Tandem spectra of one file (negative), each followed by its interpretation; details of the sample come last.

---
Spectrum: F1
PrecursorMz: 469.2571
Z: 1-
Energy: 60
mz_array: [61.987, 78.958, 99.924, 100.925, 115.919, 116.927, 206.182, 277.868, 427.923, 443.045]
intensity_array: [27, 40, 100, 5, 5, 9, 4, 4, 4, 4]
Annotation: Best ion formula, uncertain: C21H42O9P-. This scan alone may not settle the call. Much of the strong signal is not assigned to this ion. RT = 9.6 min

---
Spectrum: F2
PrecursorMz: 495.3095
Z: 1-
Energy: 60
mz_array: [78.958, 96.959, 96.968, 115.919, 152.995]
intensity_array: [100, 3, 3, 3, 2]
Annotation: Best ion formula, uncertain: C24H48O8P-. This scan alone may not settle the call. RT = 10.0 min

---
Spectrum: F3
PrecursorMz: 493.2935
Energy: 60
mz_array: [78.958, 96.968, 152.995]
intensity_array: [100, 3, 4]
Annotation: Best ion formula, uncertain: C24H46O8P-. This scan alone may not settle the call. RT = 10.0 min

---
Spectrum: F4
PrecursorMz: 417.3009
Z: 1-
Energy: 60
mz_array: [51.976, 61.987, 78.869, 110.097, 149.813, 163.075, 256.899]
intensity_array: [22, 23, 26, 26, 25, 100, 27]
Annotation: Best ion formula, uncertain: C26H41O4-. This scan alone may not settle the call. Much of the strong signal is not assigned to this ion. RT = 10.1 min

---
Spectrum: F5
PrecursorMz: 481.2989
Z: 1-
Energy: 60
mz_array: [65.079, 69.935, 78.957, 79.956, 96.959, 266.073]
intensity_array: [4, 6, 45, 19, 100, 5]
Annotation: The ion is C27H45O5S-. This scan alone may not settle the call. RT = 10.2 min

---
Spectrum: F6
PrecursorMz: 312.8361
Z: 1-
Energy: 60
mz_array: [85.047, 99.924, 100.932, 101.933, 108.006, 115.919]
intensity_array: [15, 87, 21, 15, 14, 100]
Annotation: Likely inorganic or metal-containing ion. (p = 0.80). RT = 10.2 min

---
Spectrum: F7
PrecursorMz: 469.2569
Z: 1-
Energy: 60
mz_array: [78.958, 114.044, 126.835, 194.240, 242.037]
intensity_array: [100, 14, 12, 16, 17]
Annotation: Best ion formula, uncertain: C21H42O9P-. RT = 10.5 min

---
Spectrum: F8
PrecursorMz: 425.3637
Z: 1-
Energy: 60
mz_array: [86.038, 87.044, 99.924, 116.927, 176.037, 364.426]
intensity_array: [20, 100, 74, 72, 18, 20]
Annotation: Best ion formula, uncertain: C26H49O4-. This scan alone may not settle the call. Much of the strong signal is not assigned to this ion. RT = 10.5 min

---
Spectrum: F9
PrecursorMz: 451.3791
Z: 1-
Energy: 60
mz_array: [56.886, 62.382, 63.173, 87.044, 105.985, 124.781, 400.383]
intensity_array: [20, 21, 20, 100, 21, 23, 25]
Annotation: Best ion formula, uncertain: C28H51O4-. This scan alone may not settle the call. Much of the strong signal is not assigned to this ion. RT = 10.6 min

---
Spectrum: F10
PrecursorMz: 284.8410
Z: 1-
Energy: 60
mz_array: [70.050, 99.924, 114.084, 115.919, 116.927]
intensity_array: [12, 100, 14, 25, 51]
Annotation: Likely inorganic or metal-containing ion. (p = 0.80). RT = 10.8 min

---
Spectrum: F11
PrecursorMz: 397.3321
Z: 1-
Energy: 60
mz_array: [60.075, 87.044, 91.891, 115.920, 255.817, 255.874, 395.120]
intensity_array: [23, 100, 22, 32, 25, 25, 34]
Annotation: Best ion formula, uncertain: C24H45O4-. This scan alone may not settle the call. Much of the strong signal is not assigned to this ion. RT = 11.3 min

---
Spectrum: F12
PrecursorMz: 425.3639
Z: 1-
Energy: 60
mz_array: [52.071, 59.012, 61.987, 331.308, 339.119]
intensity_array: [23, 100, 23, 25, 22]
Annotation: Best ion formula, uncertain: C26H49O4-. Much of the strong signal is not assigned to this ion. RT = 11.5 min

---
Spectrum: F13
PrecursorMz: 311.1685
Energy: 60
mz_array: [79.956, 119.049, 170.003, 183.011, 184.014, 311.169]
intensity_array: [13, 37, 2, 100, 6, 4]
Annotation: The ion is C17H27O3S-. This scan alone may not settle the call. RT = 11.5 min

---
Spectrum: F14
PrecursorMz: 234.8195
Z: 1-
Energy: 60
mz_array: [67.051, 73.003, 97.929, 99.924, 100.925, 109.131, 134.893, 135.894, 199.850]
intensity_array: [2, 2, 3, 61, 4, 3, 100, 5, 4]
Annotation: Likely inorganic or metal-containing ion. (p = 0.80). RT = 11.6 min

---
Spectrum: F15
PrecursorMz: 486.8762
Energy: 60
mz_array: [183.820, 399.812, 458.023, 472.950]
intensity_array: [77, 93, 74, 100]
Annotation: Likely inorganic or metal-containing ion. (p = 0.65). RT = 11.8 min

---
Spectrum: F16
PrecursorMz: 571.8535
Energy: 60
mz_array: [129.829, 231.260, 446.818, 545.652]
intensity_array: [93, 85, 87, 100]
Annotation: Likely inorganic or metal-containing ion. (p = 0.65). RT = 12.0 min

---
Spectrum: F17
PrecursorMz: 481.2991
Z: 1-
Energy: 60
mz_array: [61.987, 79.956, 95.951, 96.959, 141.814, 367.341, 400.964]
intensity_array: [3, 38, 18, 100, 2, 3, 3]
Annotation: Best ion formula, uncertain: C27H45O5S-. RT = 12.1 min

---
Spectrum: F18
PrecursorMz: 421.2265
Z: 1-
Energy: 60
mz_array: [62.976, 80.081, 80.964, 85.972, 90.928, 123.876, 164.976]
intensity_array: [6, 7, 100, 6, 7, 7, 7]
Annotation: Tentatively Docusate, CCCCC(CC)COC(=O)CC(C(=O)OCC(CC)CCCC)S(=O)(=O)O (C20H38O7S, [M-H]-). RT = 12.3 min

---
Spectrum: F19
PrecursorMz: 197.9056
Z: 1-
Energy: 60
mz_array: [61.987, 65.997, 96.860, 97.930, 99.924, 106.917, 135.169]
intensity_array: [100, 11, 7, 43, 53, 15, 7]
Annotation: Likely inorganic or metal-containing ion. (p = 0.80). RT = 12.3 min

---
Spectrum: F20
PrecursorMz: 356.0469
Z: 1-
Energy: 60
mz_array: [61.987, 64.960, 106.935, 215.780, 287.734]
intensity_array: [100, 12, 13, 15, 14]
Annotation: Likely inorganic or metal-containing ion. (p = 0.65). RT = 12.4 min

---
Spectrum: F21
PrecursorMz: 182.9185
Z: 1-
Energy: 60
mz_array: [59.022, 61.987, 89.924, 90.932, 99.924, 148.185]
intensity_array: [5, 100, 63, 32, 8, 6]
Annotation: Likely inorganic or metal-containing ion. (p = 0.80). RT = 12.4 min

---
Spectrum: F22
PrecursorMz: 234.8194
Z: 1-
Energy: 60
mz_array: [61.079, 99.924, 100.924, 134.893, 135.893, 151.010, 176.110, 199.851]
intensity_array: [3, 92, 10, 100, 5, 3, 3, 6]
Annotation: Likely inorganic or metal-containing ion. (p = 0.80). RT = 12.7 min

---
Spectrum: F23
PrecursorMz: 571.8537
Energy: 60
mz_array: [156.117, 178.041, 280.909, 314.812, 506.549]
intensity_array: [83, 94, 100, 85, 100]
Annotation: Likely inorganic or metal-containing ion. (p = 0.65). RT = 12.7 min

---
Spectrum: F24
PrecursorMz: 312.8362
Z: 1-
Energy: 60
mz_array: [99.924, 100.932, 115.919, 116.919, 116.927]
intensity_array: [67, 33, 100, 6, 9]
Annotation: Likely inorganic or metal-containing ion. (p = 0.80). RT = 12.9 min

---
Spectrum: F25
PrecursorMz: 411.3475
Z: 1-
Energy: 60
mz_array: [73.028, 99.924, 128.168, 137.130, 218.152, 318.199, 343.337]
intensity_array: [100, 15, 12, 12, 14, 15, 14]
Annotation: The ion is C25H47O4-. This scan alone may not settle the call. RT = 12.9 min

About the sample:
Instrument: Thermo Q Exactive Orbitrap
Sample: run type: pooled QC; chromatography: Reversed phase; ACQUITY UPLC HSS T3 (100 x 2.1mm, 1.8um); material: Feces; duration: 2 weeks
Data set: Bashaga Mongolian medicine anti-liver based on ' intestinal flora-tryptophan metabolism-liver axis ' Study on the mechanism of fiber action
